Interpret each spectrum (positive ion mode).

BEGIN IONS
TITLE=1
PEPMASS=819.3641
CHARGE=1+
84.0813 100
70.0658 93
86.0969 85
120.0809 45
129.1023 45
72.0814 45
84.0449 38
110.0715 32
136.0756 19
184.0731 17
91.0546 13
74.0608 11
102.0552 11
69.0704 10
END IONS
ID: Small ions: 120.0809 C8H10N+, 110.0715 C5H8N3+, 102.0552 C4H8NO2+, 91.0546 C7H7+, 86.0969 C5H12N+, 84.0813 C5H10N+, 84.0449 C4H6NO+, 74.0608 C3H8NO+, 72.0814 C4H10N+, 70.0658 C4H8N+, 69.0704 C5H9+. Commonly read as 120.0809 (phenylalanine immonium), 110.0715 (histidine immonium), 84.0813 (lysine or pipecolate immonium), though other structures fit. No confident formula. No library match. Eluted at 5.9 min.

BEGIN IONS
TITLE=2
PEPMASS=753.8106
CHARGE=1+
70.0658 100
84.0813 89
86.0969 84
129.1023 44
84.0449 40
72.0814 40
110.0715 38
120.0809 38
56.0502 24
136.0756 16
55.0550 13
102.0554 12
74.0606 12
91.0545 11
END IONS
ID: Small ions: 120.0809 C8H10N+, 110.0715 C5H8N3+, 102.0554 C4H8NO2+, 91.0545 C7H7+, 86.0969 C5H12N+, 84.0813 C5H10N+, 84.0449 C4H6NO+, 74.0606 C3H8NO+, 72.0814 C4H10N+, 70.0658 C4H8N+, 56.0502 C3H6N+, 55.0550 C4H7+. Commonly read as 120.0809 (phenylalanine immonium), 110.0715 (histidine immonium), 84.0813 (lysine or pipecolate immonium), though other structures fit. No confident formula. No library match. Eluted at 6.0 min.

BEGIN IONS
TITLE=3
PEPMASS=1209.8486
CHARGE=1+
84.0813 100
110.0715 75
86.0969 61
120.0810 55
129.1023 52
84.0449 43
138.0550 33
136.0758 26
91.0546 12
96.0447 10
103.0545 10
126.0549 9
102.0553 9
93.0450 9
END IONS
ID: Small ions: 120.0810 C8H10N+, 110.0715 C5H8N3+, 103.0545 C8H7+, 102.0553 C4H8NO2+, 93.0450 C5H5N2+, 91.0546 C7H7+, 86.0969 C5H12N+, 84.0813 C5H10N+, 84.0449 C4H6NO+. Commonly read as 120.0810 (phenylalanine immonium), 110.0715 (histidine immonium), 86.0969 (leucine or isoleucine immonium), though other structures fit. No confident formula. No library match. Eluted at 6.1 min.

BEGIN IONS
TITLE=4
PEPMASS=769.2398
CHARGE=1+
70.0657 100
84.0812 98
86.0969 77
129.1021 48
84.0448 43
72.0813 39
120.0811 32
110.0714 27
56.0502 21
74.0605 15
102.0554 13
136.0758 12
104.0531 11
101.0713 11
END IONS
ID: Small ions: 120.0811 C8H10N+, 110.0714 C5H8N3+, 102.0554 C4H8NO2+, 101.0713 C4H9N2O+, 86.0969 C5H12N+, 84.0812 C5H10N+, 84.0448 C4H6NO+, 74.0605 C3H8NO+, 72.0813 C4H10N+, 70.0657 C4H8N+, 56.0502 C3H6N+. Commonly read as 120.0811 (phenylalanine immonium), 110.0714 (histidine immonium), 86.0969 (leucine or isoleucine immonium), though other structures fit. No confident formula. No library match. Eluted at 6.1 min.

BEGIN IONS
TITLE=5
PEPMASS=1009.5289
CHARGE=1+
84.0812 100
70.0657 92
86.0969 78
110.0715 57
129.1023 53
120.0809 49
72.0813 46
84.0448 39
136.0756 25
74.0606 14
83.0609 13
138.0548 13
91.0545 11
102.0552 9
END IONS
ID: Small ions: 120.0809 C8H10N+, 110.0715 C5H8N3+, 102.0552 C4H8NO2+, 91.0545 C7H7+, 86.0969 C5H12N+, 84.0812 C5H10N+, 84.0448 C4H6NO+, 83.0609 C4H7N2+, 74.0606 C3H8NO+, 72.0813 C4H10N+, 70.0657 C4H8N+. Commonly read as 120.0809 (phenylalanine immonium), 110.0715 (histidine immonium), 86.0969 (leucine or isoleucine immonium), though other structures fit. No confident formula. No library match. Eluted at 6.1 min.

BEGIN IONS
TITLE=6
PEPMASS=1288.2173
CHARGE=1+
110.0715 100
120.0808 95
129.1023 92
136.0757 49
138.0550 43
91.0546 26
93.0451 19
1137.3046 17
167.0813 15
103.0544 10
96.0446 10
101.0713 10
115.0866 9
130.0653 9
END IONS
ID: Small ions: 130.0653 C9H8N+, 120.0808 C8H10N+, 115.0866 C5H11N2O+, 110.0715 C5H8N3+, 103.0544 C8H7+, 101.0713 C4H9N2O+, 93.0451 C5H5N2+, 91.0546 C7H7+. Commonly read as 120.0808 (phenylalanine immonium), 110.0715 (histidine immonium), 91.0546 (benzyl or tropylium), though other structures fit. No confident formula. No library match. Eluted at 6.1 min.

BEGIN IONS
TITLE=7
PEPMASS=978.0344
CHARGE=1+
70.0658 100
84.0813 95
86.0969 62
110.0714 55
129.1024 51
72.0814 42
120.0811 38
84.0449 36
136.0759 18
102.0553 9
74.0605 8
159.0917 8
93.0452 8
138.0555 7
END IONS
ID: Small ions: 159.0917 C10H11N2+, 138.0555 C7H8NO2+, 120.0811 C8H10N+, 110.0714 C5H8N3+, 102.0553 C4H8NO2+, 93.0452 C5H5N2+, 86.0969 C5H12N+, 84.0813 C5H10N+, 84.0449 C4H6NO+, 74.0605 C3H8NO+, 72.0814 C4H10N+, 70.0658 C4H8N+. Commonly read as 120.0811 (phenylalanine immonium), 110.0714 (histidine immonium), 86.0969 (leucine or isoleucine immonium), though other structures fit. No confident formula. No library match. Eluted at 6.2 min.

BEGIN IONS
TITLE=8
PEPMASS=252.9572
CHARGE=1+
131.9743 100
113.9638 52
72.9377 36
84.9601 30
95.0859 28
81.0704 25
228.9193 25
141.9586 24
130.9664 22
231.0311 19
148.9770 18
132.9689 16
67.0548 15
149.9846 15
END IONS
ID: Likely inorganic or metal-containing ion. Eluted at 6.6 min.

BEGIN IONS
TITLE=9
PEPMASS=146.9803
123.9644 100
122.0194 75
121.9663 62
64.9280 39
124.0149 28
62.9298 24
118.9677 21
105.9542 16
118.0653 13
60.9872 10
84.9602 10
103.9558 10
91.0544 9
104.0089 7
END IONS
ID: No confident formula. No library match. Eluted at 6.8 min.

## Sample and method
Organism: Mus musculus
MS platform: Q Exactive
Sample: method: C8 column, positive mode, Q Exactive; latitude and longitude as deposited: 35.19 N, 97.44 W; extract: methanol-water (1:1); material: heart slices
Project: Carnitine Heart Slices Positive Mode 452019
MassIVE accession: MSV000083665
